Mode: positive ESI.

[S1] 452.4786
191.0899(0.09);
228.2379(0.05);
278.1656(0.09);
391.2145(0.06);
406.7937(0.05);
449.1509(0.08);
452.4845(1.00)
Tentative composition C30H62NO+. A better scan would help confirm this. Retention time: 560 s.

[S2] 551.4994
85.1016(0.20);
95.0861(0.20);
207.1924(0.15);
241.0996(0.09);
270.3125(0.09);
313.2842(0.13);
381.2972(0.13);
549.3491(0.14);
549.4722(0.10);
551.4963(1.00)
Tentative composition C35H67O4+. This ion alone may not settle the call. Retention time: 560 s.

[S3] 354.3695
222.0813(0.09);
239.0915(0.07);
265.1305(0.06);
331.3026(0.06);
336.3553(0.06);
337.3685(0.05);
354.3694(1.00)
Tentative composition C23H48NO+. A better scan would help confirm this. Retention time: 571 s.

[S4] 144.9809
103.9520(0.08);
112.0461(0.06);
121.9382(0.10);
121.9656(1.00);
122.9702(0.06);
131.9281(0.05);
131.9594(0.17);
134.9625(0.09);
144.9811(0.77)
Reads as inorganic or metal-containing ion. Confidence 0.80. Retention time: 582 s.

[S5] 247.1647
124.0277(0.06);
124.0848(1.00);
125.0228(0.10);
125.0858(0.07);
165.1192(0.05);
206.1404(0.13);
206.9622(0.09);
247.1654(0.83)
Tentative composition C12H19N6+. A better scan would help confirm this. Confidence 0.90. Retention time: 591 s.
Peak assignments: m/z 124.0848 C6H10N3+ (C6H9N3 lost); m/z 206.1404 C10H16N5+ (C2H3N lost); m/z 247.1654 C12H19N6+ precursor

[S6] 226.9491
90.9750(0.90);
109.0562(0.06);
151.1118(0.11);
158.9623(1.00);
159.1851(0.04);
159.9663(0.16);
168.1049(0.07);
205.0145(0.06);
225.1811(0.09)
Reads as inorganic or metal-containing ion. Confidence 0.80. Retention time: 595 s.

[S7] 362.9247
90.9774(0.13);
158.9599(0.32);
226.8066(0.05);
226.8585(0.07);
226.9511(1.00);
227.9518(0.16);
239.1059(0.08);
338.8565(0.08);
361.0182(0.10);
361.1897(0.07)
Reads as inorganic or metal-containing ion. Confidence 0.80. Retention time: 596 s.

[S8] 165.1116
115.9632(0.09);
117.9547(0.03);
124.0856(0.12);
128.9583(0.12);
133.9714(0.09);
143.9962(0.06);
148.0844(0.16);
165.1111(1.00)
The ion is C8H13N4+. A better scan would help confirm this. Retention time: 596 s.

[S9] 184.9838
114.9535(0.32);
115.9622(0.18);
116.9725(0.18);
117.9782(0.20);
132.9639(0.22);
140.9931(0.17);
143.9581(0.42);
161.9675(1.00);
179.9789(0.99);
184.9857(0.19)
Reads as inorganic or metal-containing ion. Confidence 0.80. Retention time: 597 s.

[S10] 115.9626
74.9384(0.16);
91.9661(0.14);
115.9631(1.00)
Reads as inorganic or metal-containing ion. A better scan would help confirm this. Confidence 0.78. Retention time: 597 s.

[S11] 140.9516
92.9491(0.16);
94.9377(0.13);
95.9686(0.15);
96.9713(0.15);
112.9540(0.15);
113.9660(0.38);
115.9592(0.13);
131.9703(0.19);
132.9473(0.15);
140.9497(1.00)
Reads as inorganic or metal-containing ion. A better scan would help confirm this. Confidence 0.52. Retention time: 598 s.

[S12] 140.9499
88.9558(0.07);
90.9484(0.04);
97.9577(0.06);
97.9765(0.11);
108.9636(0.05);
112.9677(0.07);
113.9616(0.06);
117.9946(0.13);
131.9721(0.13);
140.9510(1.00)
Reads as inorganic or metal-containing ion. A better scan would help confirm this. Confidence 0.61. Retention time: 600 s.

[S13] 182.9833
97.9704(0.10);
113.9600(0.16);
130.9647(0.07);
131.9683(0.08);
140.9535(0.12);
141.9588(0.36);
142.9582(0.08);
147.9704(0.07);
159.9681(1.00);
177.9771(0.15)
Reads as inorganic or metal-containing ion. Confidence 0.80. Retention time: 600 s.

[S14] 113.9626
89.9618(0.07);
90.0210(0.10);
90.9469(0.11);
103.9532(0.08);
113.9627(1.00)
Probably not a sample metabolite as such: iron adduct ion, FeC2H4NO+. A better scan would help confirm this. Confidence 0.94. Retention time: 601 s.

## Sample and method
Sample origin: Staphylococcus aureus
Instrument: maXis
Study design: Staphylococcus aureus isolates were obtained from patients with atopic dermatitis, from lesional and nonlesional skin sites. Extracts were analysed by LC-MS/MS to profile the metabolites of the isolates.
Material: bacterial isolate extract
Clinical group: atopic dermatitis
Extract: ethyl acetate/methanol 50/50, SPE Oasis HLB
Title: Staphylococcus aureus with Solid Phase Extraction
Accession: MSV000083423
